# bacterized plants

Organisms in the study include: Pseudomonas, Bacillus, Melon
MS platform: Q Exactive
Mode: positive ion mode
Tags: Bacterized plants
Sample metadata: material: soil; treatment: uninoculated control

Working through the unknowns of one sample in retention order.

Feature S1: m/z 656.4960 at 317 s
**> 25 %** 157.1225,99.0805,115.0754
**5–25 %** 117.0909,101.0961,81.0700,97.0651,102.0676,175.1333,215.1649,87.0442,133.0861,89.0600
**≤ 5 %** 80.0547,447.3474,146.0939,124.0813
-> Ion C33H70NO11+, likely [M+NH4]+ of C33H66O11; structure open. Likely class: Organooxygen compounds.
Structure candidates for C33H66O11 [M+NH4]+, most likely first: C=CCOCC(C)OCC(C)OCC(C)OCC(C)OCC(C)OCC(C)OCC(C)OCC(C)OCC(C)OCC(C)O (in silico) 0.15; C=CCOC(C)COC(C)COC(C)COC(C)COC(C)COC(C)COC(C)COC(C)COC(C)COC(C)CO (in silico) 0.05; none of these 0.80
Fragment ions: m/z 81.0700 C6H9+; m/z 87.0442 C4H7O2+; m/z 89.0600 C4H9O2+; m/z 97.0651 C6H9O+; m/z 99.0805 C6H11O+; m/z 101.0961 C6H13O+; m/z 115.0754 C6H11O2+; m/z 117.0909 C6H13O2+; m/z 133.0861 C6H13O3+; m/z 157.1225 C9H17O2+; m/z 175.1333 C9H19O3+; m/z 215.1649 C12H23O3+

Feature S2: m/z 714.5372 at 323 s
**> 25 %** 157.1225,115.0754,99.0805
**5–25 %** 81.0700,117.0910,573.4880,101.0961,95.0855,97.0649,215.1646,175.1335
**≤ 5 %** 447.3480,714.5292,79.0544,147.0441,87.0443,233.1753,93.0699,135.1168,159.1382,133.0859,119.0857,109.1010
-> Tentative composition C36H76NO12+.
Structure candidates for C36H72O12 [M+NH4]+, most likely first: C=CCOCC(C)OCC(C)OCC(C)OCC(C)OCC(C)OCC(C)OCC(C)OCC(C)OCC(C)OCC(C)OCC(C)O (in silico) 0.17; none of these 0.83
Fragment ions: m/z 79.0544 C6H7+; m/z 81.0700 C6H9+; m/z 95.0855 C7H11+; m/z 97.0649 C6H9O+; m/z 99.0805 C6H11O+; m/z 101.0961 C6H13O+; m/z 115.0754 C6H11O2+; m/z 117.0910 C6H13O2+; m/z 147.0441 C9H7O2+; m/z 157.1225 C9H17O2+; m/z 175.1335 C9H19O3+; m/z 215.1646 C12H23O3+; m/z 714.5292 precursor

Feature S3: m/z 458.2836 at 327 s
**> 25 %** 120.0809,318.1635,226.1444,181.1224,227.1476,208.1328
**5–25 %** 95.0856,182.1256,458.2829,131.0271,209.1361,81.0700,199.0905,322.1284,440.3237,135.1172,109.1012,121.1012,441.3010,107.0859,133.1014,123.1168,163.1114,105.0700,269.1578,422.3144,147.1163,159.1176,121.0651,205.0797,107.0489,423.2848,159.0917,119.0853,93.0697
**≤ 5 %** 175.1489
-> By mass alone: 159.1176 C12H15+, 159.0917 C10H11N2+, 147.1163 C11H15+, 135.1172 C10H15+, 133.1014 C10H13+, 123.1168 C9H15+, 121.1012 C9H13+, 121.0651 C8H9O+, 120.0809 C8H10N+, 119.0853 C9H11+, 109.1012 C8H13+, 107.0859 C8H11+, 105.0700 C8H9+, 95.0856 C7H11+, 93.0697 C7H9+, 81.0700 C6H9+. No formula scored well. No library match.

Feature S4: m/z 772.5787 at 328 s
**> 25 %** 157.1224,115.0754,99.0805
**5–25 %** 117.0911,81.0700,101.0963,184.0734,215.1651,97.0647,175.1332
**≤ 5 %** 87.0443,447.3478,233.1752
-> Tentative composition C39H82NO13+.
Structure candidates for C39H78O13 [M+NH4]+, most likely first: C=CCOCC(C)OCC(C)OCC(C)OCC(C)OCC(C)OCC(C)OCC(C)OCC(C)OCC(C)OCC(C)OCC(C)OCC(C)O (in silico) 0.09; C=CCOC(C)COC(C)COC(C)COC(C)COC(C)COC(C)COC(C)COC(C)COC(C)COC(C)COC(C)COC(C)CO (in silico) 0.04; none of these 0.87
Fragment ions: m/z 81.0700 C6H9+; m/z 87.0443 C4H7O2+; m/z 97.0647 C6H9O+; m/z 99.0805 C6H11O+; m/z 101.0963 C6H13O+; m/z 115.0754 C6H11O2+; m/z 117.0911 C6H13O2+; m/z 157.1224 C9H17O2+; m/z 175.1332 C9H19O3+; m/z 184.0734 C9H12O4+•; m/z 215.1651 C12H23O3+

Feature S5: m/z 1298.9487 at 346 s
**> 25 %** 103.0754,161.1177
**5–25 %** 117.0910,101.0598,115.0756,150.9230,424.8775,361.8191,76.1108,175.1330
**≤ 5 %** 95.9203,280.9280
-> By mass alone: 161.1177 C8H17O3+, 115.0756 C6H11O2+. No formula scored well. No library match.

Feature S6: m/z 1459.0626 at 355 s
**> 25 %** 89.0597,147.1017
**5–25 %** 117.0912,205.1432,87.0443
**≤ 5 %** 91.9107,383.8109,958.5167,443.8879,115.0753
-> By mass alone: 89.0597 C4H9O2+, 87.0443 C4H7O2+. No formula scored well. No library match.

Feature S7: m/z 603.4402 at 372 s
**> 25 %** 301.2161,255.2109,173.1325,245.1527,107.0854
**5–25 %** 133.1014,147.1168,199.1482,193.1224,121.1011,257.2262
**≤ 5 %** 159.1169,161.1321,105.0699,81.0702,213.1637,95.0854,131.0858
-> Formula candidates: C40H59O4+ 0.62; C33H64O7P+ 0.27. If right, neutral C40H58O4, [M+H]+. If C40H59O4+: peaks explained: 301.2161 C20H29O2+, 257.2262 C19H29+, 255.2109 C19H27+, 245.1527 C16H21O2+, 199.1482 C15H19+, 193.1224 C12H17O2+, 173.1325 C13H17+, 161.1321 C12H17+, 159.1169 C12H15+, 147.1168 C11H15+, 133.1014 C10H13+, 121.1011 C9H13+, 107.0854 C8H11+, 105.0699 C8H9+. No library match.

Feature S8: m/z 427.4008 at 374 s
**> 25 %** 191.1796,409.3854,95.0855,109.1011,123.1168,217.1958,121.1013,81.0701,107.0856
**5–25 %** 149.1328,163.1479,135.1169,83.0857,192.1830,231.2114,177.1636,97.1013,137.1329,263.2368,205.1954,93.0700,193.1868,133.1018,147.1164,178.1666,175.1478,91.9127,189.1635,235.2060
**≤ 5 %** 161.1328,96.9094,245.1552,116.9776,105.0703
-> By mass alone: 163.1479 C12H19+, 149.1328 C11H17+, 147.1164 C11H15+, 137.1329 C10H17+, 135.1169 C10H15+, 133.1018 C10H13+, 123.1168 C9H15+, 121.1013 C9H13+, 109.1011 C8H13+, 107.0856 C8H11+, 97.1013 C7H13+, 95.0855 C7H11+, 93.0700 C7H9+, 83.0857 C6H11+, 81.0701 C6H9+. No formula scored well. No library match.

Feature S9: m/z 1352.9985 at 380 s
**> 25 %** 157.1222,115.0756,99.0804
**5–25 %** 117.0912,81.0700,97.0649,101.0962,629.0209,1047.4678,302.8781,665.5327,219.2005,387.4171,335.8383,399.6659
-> By mass alone: 115.0756 C6H11O2+, 81.0700 C6H9+. No formula scored well. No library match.
